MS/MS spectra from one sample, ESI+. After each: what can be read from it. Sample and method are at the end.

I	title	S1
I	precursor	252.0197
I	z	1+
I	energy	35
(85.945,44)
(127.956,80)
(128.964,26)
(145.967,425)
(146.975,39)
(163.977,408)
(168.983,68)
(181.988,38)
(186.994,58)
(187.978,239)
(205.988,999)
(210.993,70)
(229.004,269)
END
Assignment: Reads as inorganic or metal-containing ion. Confidence 0.80. Eluted at 12.6 min.

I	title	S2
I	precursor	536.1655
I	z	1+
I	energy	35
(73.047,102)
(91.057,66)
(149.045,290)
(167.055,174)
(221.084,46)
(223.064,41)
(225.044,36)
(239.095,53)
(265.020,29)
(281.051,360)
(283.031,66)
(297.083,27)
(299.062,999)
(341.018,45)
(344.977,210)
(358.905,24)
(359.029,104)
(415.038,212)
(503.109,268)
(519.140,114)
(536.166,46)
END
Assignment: Mass differences fit NH3 to 519.140. By mass alone: 149.045 C5H9O5+. Eluted at 9.6 min.

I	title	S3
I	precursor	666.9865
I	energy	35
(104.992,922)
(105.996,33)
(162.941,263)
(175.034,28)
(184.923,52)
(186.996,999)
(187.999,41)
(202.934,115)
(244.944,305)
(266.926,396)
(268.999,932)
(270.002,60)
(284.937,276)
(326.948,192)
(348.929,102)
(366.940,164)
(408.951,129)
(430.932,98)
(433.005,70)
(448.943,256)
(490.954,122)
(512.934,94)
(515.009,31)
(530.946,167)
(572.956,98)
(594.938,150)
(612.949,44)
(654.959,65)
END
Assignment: Reads as inorganic or metal-containing ion. Confidence 0.80. Eluted at 7.0 min.

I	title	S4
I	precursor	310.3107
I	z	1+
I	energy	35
(67.054,58) [C5H7+]
(69.070,434) [C5H9+]
(71.086,179) [C5H11+]
(72.081,67) [C4H10N+]
(81.070,172) [C6H9+]
(83.086,309) [C6H11+]
(85.101,64) [C6H13+]
(93.070,112) [C7H9+]
(95.086,277) [C7H11+]
(97.065,103) [C6H9O+]
(97.101,323) [C7H13+]
(100.076,117) [C5H10NO+]
(107.086,140) [C8H11+]
(109.101,153) [C8H13+]
(111.081,113) [C7H11O+]
(111.117,123) [C8H15+]
(114.091,174) [C6H12NO+]
(121.101,147) [C9H13+]
(123.117,88) [C9H15+]
(125.096,89) [C8H13O+]
(128.107,90) [C7H14NO+]
(135.117,184) [C10H15+]
(136.062,75)
(149.133,122) [C11H17+]
(163.149,72) [C12H19+]
(275.274,226) [C20H35+ loss of H2O + NH3]
(293.285,282) [C20H37O+ loss of NH3]
(310.312,999) [precursor]
END
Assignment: Probably FA 20:1 amide, C20H39NO, as [M+H]+. Confidence 0.86. Eluted at 0.9 min.

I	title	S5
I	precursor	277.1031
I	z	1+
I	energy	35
(60.888,59)
(70.930,64)
(84.044,999) [C4H6NO+]
(88.062,52)
(98.120,64)
(102.055,294) [C4H8NO2+]
(116.975,66)
(130.050,596) [C5H8NO3+]
(139.170,64)
(148.054,102)
(148.061,705) [C5H10NO4+]
(168.066,92) [C8H10NO3+]
(196.061,87) [C9H10NO4+ loss of CH7NO3]
(201.226,58)
(232.194,59)
(252.909,61)
(260.077,77) [C10H14NO7+ loss of NH3]
(261.757,58)
(277.103,74) [precursor]
END
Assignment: [M+H]+ of C10H16N2O7; best candidate, uncertain: .gamma.-Glutamyl-L-glutamic Acid, NC(CCC(=O)NC(CCC(=O)O)C(=O)O)C(=O)O. Likely class: Carboxylic acids and derivatives. Confidence 0.54. Eluted at 9.2 min.
Candidates for C10H16N2O7 [M+H]+, with the chance of each: .gamma.-Glutamyl-L-glutamic Acid, NC(CCC(=O)NC(CCC(=O)O)C(=O)O)C(=O)O: 0.54 | Glu-glu, NC(CCC(=O)O)C(=O)NC(CCC(=O)O)C(=O)O: 0.05 | other: 0.41

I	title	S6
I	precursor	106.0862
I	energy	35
(68.049,53)
(70.065,842) [C4H8N+ loss of 2 H2O]
(88.076,999) [C4H10NO+ loss of H2O]
(95.049,53)
(104.057,42)
(106.086,982) [precursor]
END
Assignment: Likely Diethanolamine, OCCNCCO (C4H11NO2, [M+H]+). Likely class: Organonitrogen compounds. Confidence 0.87. Eluted at 6.4 min.
Candidates for C4H11NO2 [M+H]+, with the chance of each: Diethanolamine, OCCNCCO: 0.87 | other: 0.13

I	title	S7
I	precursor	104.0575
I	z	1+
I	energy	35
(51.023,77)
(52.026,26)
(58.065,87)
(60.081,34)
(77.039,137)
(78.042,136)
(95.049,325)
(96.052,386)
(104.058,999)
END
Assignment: By mass alone: 58.065 C3H8N+. Eluted at 6.0 min.

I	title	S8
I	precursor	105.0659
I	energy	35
(60.044,71) [C2H6NO+ loss of CH3NO]
(61.028,245) [C2H5O2+ loss of CH4N2]
(64.016,231)
(64.953,62)
(67.888,61)
(82.871,73)
(87.055,999) [C3H7N2O+ loss of H2O]
(95.049,128)
(105.066,561) [precursor]
(105.070,159)
END
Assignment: Likely formula C3H8N2O2 ([M+H]+, ion C3H9N2O2+). Likely class: Carboxylic acids and derivatives. Confidence 0.89. The spectrum may be mixed. Eluted at 6.2 min.
Candidates for C3H8N2O2 [M+H]+, with the chance of each: 3-hydrazinylpropanoic acid, NNCCC(=O)O: 0.11 | other: 0.89

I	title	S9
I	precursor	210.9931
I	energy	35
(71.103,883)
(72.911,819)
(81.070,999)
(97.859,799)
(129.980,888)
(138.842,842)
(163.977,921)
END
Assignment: Reads as inorganic or metal-containing ion. Confidence 0.65. Eluted at 12.4 min.

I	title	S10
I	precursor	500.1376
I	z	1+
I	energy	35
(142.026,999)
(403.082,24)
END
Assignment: Formula candidates: C25H26NO8S+ 0.29. Eluted at 9.1 min.

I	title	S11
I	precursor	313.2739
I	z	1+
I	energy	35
(63.039,13)
(67.054,42) [C5H7+]
(69.070,70) [C5H9+]
(71.085,226) [C5H11+]
(81.070,99) [C6H9+]
(83.049,26) [C5H7O+]
(83.085,70) [C6H11+]
(85.101,129) [C6H13+]
(89.060,28)
(91.054,17) [C7H7+]
(93.070,15) [C7H9+]
(95.085,139) [C7H11+]
(97.065,19) [C6H9O+]
(97.101,52) [C7H13+]
(103.075,19) [C5H11O2+]
(109.101,98) [C8H13+]
(121.101,20) [C9H13+]
(123.081,14) [C8H11O+]
(123.117,34) [C9H15+]
(131.086,20) [C10H11+]
(161.916,13)
(175.016,17)
(215.143,24)
(239.237,31) [C16H31O+ loss of C3H6O2]
(254.925,15)
(257.248,58) [C16H33O2+ loss of C3H4O]
(301.163,14)
(313.274,999) [precursor]
END
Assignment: Probably MG 16:0, C19H38O4, as [M+H-H2O]+. Confidence 0.86. Eluted at 0.9 min.

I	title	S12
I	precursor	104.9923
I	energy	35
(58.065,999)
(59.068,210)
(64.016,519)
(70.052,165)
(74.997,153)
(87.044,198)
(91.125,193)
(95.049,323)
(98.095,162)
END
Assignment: No annotation. Eluted at 8.3 min.

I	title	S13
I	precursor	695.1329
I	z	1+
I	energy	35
(97.028,27)
(136.062,999) [C5H6N5+]
(348.071,768)
END
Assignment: Composition C20H29N10O14P2+; not identified further. Likely class: Purine nucleotides. Confidence 0.99. Eluted at 8.5 min.

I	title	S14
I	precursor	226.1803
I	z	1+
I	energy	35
(55.054,522) [C4H7+]
(57.070,213) [C4H9+]
(67.054,233) [C5H7+]
(69.070,353) [C5H9+]
(79.054,226) [C6H7+]
(81.070,621) [C6H9+]
(83.085,455) [C6H11+]
(91.054,540) [C7H7+]
(93.070,475) [C7H9+]
(95.085,655) [C7H11+]
(97.065,189) [C6H9O+]
(97.101,282) [C7H13+]
(107.085,477) [C8H11+]
(109.101,202) [C8H13+]
(111.080,204) [C7H11O+]
(121.101,366) [C9H13+]
(135.080,260)
(153.092,185) [C9H13O2+ loss of C4H11N]
(163.076,192)
(163.148,502) [C12H19+ loss of CH5NO2]
(179.890,862)
(180.102,352)
(180.175,766) [C12H22N+ loss of CH2O2]
(198.185,233) [C12H24NO+ loss of CO]
(202.906,211)
(208.097,204)
(208.170,188) [C13H22NO+ loss of H2O]
(226.180,999) [precursor]
END
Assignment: Composition C13H24NO2+; not identified further. Confidence 1.00. Eluted at 0.3 min.

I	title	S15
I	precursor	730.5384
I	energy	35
(86.097,80) [C5H12N+]
(125.000,66) [C2H6O4P+]
(184.074,999) [C5H15NO4P+]
(730.538,193) [precursor]
END
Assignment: Likely formula C40H76NO8P ([M+H]+, ion C40H77NO8P+). Likely class: Glycerophospholipids. Confidence 0.81. Eluted at 1.1 min.

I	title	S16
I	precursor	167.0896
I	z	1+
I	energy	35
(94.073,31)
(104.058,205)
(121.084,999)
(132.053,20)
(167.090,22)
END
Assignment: Composition C9H12NO2+; not identified further. The selected precursor is its M+1 isotope peak. Eluted at 6.0 min.

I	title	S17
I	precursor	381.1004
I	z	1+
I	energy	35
(185.042,13) [C6H10NaO5+]
(219.048,250) [C6H12NaO7+]
(282.882,6)
(305.085,8)
(335.096,10) [C11H20NaO10+ loss of CH2O2]
(381.101,999) [precursor]
END
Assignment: Tentatively Lactobionic acid, O=C(O)C(O)C(O)C(OC1OC(CO)C(O)C(O)C1O)C(O)CO or a related isomer (C12H22O12, [M+Na]+). Confidence 0.51. Eluted at 9.0 min.
Candidates for C12H22O12 [M+Na]+, with the chance of each: Lactobionic acid, O=C(O)C(O)C(O)C(OC1OC(CO)C(O)C(O)C1O)C(O)CO: 0.51 | melibionic acid, O=C(O)C(O)C(O)C(O)C(O)COC1OC(CO)C(O)C(O)C1O: 0.05 | other: 0.44

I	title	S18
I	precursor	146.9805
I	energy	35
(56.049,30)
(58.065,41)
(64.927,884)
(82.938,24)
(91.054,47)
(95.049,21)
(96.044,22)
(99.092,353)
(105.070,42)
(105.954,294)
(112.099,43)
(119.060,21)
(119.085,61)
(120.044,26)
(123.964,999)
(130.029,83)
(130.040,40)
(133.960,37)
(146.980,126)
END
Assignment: Reads as inorganic or metal-containing ion. Confidence 0.80. Eluted at 1.7 min.

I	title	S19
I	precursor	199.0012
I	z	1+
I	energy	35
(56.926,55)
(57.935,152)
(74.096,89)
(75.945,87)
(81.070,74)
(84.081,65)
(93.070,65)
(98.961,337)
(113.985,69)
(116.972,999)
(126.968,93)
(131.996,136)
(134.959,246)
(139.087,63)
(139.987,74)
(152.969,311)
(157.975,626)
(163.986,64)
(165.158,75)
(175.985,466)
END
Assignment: Reads as inorganic or metal-containing ion. Confidence 0.80. Eluted at 7.6 min.

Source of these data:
Sample origin: Homo sapiens
Acquired on: Thermo Orbitrap Fusion Lumos Tribrid
Material: pre-infusion CD19 CAR-T cells
Method: HILIC positive mode
Clinical group: leukemia
Sample: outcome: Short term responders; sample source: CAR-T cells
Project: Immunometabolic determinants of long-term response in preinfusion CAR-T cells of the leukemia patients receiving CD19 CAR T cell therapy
